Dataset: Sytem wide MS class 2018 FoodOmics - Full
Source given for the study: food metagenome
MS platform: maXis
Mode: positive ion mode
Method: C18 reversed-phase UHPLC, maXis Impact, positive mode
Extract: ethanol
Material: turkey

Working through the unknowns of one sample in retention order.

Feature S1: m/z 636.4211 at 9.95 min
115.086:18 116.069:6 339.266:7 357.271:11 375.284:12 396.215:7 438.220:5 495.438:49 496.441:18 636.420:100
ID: By mass alone: 116.069 C5H10NO2+, 115.086 C5H11N2O+.

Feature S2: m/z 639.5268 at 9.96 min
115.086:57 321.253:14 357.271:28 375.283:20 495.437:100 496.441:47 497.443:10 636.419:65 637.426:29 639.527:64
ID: By mass alone: 115.086 C5H11N2O+.

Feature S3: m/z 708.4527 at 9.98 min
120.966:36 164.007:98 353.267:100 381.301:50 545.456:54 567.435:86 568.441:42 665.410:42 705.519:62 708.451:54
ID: Tentative composition C37H68NNaO8P+. Estimated probability 0.76.
Fragment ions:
- 164.007 C2H8NNaO4P+
- 353.267 C21H37O4+
- 545.456 C35H61O4+
- 665.410 C35H63NaO8P+ loss of C2H5N
- 708.451 precursor

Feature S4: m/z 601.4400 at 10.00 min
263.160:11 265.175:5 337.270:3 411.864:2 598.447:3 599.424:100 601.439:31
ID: Candidate ion formulas, none certain: C37H61O6+ (score 0.37, explains 78%).

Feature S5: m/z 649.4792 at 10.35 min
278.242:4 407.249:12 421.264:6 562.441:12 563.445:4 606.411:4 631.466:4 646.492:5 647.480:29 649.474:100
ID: Tentative composition C35H66N2NaO7+. This spectrum alone may not be enough to confirm it. Estimated probability 0.69.
Candidates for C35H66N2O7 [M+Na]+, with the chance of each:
- 7% CCCCCCCCCCCCCCC(=O)OC(CCCCCCC)CCCCCCC(=O)NCC(=O)NC(CO)C(=O)O
- 7% CC(C)CCCCCCCCCCCC(=O)OC(CCCCCCCCCC(C)C)CC(=O)NCC(=O)NC(CO)C(=O)O (in silico)
- 3% NAGlySer 14:0/16:0, CCCCCCCCCCCCCC(=O)OC(CCCCCCCC)CCCCCCC(=O)NCC(=O)NC(CO)C(=O)O
- 83% other
Fragment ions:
- 278.242 C16H33NNaO+
- 407.249 C20H36N2NaO5+
- 421.264 C21H38N2NaO5+
- 631.466 C35H64N2NaO6+ loss of H2O
- 649.474 precursor

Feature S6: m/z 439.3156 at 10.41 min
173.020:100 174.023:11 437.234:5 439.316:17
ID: Tentative composition C27H44NaO3+. Estimated probability 0.54.

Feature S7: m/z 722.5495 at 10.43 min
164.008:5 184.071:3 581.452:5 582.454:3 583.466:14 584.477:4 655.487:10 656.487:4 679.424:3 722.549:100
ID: Tentative composition C42H76NO8+. This scan alone may not settle the call. Estimated probability 0.81.
Fragment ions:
- 655.487 C41H67O6+ loss of CH9NO2
- 656.487 C40H66NO6+ loss of C2H10O2
- 722.549 precursor

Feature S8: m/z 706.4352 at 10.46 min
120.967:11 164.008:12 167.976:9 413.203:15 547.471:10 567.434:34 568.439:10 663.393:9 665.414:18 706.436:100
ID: Tentative composition C37H66NNaO8P+. Estimated probability 0.59.
Fragment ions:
- 120.967 C2H2O4P+
- 547.471 C35H63O4+
- 663.393 C35H61NaO8P+ loss of C2H5N
- 706.436 precursor
